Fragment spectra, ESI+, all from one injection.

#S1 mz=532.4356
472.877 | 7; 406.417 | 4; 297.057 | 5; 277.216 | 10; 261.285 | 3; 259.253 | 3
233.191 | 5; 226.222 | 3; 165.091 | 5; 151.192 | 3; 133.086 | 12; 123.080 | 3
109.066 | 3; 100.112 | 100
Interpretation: Best ion formula, uncertain: C33H58NO4+. This scan alone may not settle the call. Estimated probability 0.75. Observed at 5048 s.
Peak assignments: 277.216: C18H29O2+; 233.191: C16H25O+; 165.091: C10H13O2+; 100.112: C6H14N+

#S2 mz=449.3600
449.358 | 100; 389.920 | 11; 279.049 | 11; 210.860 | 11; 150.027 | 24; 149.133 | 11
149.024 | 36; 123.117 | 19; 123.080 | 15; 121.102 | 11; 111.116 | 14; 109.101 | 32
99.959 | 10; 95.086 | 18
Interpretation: Fragments with one fitting formula: 149.133 C11H17+, 123.117 C9H15+, 123.080 C8H11O+, 121.102 C9H13+, 109.101 C8H13+, 95.086 C7H11+. Observed at 5041 s.

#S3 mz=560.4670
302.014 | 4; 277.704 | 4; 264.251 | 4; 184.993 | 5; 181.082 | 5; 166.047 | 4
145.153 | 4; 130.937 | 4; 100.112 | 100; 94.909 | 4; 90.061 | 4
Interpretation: Best ion formula, uncertain: C35H62NO4+. This scan alone may not settle the call. Estimated probability 0.88. Observed at 5042 s.
Peak assignments: 100.112: C6H14N+

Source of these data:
Species: Mus musculus
Mass spectrometer: LTQ Orbitrap Velos
Sample metadata: method: lipidomics LC-MS/MS positive mode, LTQ Orbitrap Velos; material: lung; time: 7 days
Study: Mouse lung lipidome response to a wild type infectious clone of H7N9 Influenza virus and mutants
